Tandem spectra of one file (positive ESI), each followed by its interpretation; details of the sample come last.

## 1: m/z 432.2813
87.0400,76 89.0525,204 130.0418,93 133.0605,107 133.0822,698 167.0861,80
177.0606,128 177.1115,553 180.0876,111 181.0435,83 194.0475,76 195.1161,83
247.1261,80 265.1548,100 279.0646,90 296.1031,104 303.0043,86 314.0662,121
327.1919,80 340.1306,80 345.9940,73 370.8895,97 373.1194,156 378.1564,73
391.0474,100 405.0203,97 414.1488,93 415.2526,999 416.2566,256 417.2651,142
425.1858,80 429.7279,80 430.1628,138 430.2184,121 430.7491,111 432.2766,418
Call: Ion formula C18H42NO10+; adduct and structure open. Another ion of the same compound would help confirm this. RT = 2.5 min

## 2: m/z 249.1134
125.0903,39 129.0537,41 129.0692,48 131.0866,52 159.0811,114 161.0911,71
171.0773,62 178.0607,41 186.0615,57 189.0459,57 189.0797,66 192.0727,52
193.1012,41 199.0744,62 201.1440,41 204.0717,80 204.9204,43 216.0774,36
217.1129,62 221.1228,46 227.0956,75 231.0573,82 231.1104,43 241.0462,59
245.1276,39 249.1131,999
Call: Ion formula C14H17O4+; adduct and structure open. A better scan would help confirm this. RT = 2.5 min

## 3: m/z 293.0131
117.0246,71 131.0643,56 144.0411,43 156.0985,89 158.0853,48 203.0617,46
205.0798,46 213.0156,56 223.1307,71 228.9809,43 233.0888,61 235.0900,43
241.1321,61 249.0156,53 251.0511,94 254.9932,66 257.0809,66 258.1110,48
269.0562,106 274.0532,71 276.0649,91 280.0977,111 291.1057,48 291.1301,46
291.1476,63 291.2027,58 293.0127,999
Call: Ion formula C9H10N4NaO2S2+; adduct and structure open. Another ion of the same compound would help confirm this. RT = 2.4 min

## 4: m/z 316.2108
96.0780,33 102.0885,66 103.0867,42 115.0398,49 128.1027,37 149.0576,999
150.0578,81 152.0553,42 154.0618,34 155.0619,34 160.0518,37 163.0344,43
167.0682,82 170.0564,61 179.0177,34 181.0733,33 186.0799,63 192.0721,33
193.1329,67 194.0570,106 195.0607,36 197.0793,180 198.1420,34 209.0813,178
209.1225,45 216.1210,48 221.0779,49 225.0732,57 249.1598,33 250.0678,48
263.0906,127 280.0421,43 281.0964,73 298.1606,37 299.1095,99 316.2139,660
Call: Best ion formula, uncertain: C16H30NO5+. A better scan would help confirm this. Estimated probability 0.86. RT = 2.3 min.
Peak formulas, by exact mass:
115.0398 C5H7O3+
149.0576 C9H9O2+ loss of C7H21NO3
152.0553 C4H10NO5+ loss of C12H20
167.0682 C9H11O3+ loss of C7H19NO2
216.1210 C10H18NO4+ loss of C6H12O
316.2139 precursor

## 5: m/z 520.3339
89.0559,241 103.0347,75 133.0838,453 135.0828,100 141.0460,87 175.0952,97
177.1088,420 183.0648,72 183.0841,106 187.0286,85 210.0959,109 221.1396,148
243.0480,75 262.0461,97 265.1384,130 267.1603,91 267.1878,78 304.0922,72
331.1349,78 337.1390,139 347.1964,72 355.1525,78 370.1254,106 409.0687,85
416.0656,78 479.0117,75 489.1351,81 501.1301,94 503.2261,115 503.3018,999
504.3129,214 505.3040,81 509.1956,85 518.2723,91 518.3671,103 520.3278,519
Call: Likely undecaethylene glycol, OCCOCCOCCOCCOCCOCCOCCOCCOCCOCCOCCO (C22H46O12, [M+NH4]+). Estimated probability 0.82. RT = 2.6 min.
Possible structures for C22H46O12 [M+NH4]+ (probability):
82% undecaethylene glycol, OCCOCCOCCOCCOCCOCCOCCOCCOCCOCCOCCO
18% not listed
Peak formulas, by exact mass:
133.0838 C6H13O3+ (piece *CCOCCOCCO)
175.0952 C8H15O4+
183.0648 C9H11O4+
183.0841 C6H15O6+
210.0959 C7H16NO6+
243.0480 C10H11O7+
503.3018 C22H47O12+ loss of NH3
520.3278 precursor

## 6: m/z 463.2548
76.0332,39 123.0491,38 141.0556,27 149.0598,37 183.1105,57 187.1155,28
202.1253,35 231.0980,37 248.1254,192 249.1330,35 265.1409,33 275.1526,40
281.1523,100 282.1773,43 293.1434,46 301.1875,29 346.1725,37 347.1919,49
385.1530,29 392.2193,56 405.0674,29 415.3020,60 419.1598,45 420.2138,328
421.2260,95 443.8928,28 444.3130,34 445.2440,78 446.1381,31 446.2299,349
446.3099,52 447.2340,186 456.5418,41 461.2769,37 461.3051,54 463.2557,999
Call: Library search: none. Ranked ion formulas (unconfirmed): C23H35N4O6+ (score 0.62, explains 72%); C20H39N4O6S+ (score 0.18, explains 81%). If right, neutral C23H34N4O6, [M+H]+. Assuming C23H35N4O6+: fragments: 446.2299 C23H32N3O6+, 445.2440 C23H33N4O5+, 420.2138 C21H30N3O6+, 346.1725 C18H24N3O4+, 293.1434 C10H21N4O6+, 281.1523 C19H21O2+, 231.0980 C9H15N2O5+, 183.1105 C9H15N2O2+, 149.0598 C9H9O2+, 141.0556 C7H9O3+. Mass differences fit NH3 to 446.2299, H2O to 445.2440. RT = 2.6 min

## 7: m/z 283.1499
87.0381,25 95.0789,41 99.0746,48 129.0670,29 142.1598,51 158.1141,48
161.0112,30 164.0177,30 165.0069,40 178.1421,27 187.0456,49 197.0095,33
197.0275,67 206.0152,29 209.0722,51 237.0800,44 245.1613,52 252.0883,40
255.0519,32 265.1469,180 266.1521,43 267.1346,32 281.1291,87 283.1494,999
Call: Best ion formula, uncertain: C13H24NaO5+. A better scan would help confirm this. RT = 2.5 min

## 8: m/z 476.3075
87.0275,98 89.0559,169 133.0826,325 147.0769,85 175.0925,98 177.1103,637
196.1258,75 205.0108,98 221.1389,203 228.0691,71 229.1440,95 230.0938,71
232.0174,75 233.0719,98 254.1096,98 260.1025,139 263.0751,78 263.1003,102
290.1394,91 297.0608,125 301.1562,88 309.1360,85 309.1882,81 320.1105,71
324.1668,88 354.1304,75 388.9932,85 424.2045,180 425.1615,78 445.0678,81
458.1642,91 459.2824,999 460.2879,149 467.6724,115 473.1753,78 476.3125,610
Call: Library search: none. Ranked ion formulas (unconfirmed): C24H43N3NaO5+ (score 0.10, explains 70%). Mass differences fit NH3 to 459.2824. RT = 2.5 min

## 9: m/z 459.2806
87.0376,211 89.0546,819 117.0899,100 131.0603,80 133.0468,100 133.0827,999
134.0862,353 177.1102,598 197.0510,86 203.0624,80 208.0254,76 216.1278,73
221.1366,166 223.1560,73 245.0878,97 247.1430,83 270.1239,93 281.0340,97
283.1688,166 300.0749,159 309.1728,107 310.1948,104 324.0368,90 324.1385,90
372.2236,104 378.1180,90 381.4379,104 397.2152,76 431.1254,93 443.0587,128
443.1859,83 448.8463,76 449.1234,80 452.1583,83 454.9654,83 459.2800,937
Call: Ion formula C20H43O11+; adduct and structure open. Much of the strong signal is not assigned to this ion. RT = 2.5 min

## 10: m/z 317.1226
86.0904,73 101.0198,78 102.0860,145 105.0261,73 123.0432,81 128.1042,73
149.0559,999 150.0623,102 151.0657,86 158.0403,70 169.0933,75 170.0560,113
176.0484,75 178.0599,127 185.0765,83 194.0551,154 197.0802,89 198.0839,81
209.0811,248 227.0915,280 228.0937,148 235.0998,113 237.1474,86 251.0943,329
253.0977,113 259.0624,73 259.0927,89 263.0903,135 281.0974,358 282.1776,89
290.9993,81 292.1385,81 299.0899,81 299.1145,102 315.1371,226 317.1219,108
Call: Ion formula C14H21O8+; adduct and structure open. A better scan would help confirm this. RT = 2.3 min

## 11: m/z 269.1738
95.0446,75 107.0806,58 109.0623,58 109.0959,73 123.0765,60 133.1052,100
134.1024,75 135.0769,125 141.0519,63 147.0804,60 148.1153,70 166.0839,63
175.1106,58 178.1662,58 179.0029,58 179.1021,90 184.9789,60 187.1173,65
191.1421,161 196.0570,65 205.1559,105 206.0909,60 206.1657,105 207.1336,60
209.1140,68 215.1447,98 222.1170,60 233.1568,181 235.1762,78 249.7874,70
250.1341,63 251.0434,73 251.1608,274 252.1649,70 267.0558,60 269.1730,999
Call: Best ion formula, uncertain: C15H25O4+. RT = 2.4 min

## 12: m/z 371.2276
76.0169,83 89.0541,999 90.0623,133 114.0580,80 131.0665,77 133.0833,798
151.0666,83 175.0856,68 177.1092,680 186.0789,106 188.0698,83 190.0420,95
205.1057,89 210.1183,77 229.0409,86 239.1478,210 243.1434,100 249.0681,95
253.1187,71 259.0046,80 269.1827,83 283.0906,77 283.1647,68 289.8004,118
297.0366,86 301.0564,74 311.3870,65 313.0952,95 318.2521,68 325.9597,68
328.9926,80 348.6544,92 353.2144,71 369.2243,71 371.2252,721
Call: Ion formula C16H35O9+; adduct and structure open. A better scan would help confirm this. Much of the strong signal is not assigned to this ion. RT = 2.4 min

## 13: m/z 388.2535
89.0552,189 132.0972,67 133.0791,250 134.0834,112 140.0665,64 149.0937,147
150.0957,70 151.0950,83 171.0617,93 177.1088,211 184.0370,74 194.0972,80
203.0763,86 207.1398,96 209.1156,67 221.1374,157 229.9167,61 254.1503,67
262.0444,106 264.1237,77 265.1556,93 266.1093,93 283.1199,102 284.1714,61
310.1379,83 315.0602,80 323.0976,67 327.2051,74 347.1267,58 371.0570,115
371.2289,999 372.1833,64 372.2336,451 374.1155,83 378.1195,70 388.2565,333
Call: Ion formula C16H38NO9+; adduct and structure open. A better scan would help confirm this. RT = 2.4 min

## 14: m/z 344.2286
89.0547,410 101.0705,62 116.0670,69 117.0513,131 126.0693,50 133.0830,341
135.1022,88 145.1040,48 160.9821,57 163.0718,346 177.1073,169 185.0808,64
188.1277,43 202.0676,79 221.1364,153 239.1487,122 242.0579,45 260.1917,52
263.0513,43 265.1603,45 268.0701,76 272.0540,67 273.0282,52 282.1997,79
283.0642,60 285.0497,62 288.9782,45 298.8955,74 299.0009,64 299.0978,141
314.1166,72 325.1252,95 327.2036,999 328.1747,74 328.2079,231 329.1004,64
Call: Best ion formula, uncertain: C14H34NO8+. A better scan would help confirm this. Much of the strong signal is not assigned to this ion. RT = 2.3 min

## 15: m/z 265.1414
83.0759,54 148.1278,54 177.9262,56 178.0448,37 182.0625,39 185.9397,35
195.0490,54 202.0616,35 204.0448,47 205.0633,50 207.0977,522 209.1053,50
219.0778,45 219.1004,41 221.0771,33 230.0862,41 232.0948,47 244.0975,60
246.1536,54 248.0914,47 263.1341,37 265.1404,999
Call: Ion formula C15H21O4+; adduct and structure open. A better scan would help confirm this. RT = 2.6 min

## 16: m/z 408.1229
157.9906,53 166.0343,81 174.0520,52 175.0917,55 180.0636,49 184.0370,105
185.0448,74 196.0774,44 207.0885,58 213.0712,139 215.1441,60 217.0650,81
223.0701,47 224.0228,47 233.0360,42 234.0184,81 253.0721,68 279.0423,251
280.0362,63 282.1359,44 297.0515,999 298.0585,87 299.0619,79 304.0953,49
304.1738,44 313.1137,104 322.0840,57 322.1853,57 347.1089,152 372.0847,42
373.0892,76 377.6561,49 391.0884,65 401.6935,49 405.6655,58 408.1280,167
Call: Best ion formula, uncertain: C18H22N3O6S+. Another ion of the same compound would help confirm this. Estimated probability 0.53. RT = 2.4 min.
Peak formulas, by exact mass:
157.9906 C5H4NO3S+
166.0343 C4H8NO6+
180.0636 C9H10NO3+
185.0448 C8H9O5+
196.0774 C10H14NOS+
223.0701 C10H11N2O4+ loss of C8H11NO2S
224.0228 C6H10NO6S+ loss of C12H12N2
233.0360 C11H9N2O2S+ loss of C7H13NO4
279.0423 C12H11N2O4S+ loss of C6H11NO2
280.0362 C11H10N3O4S+ loss of C7H12O2
299.0619 C15H11N2O5+ loss of C3H11NOS
304.0953 C11H18N3O5S+ loss of C7H4O
313.1137 C17H17N2O4+ loss of CH5NO2S

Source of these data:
Species: Homo sapiens
Instrument: maXis
Material: feces
Clinical group: healthy
Project: DrugMetabolism
Keywords: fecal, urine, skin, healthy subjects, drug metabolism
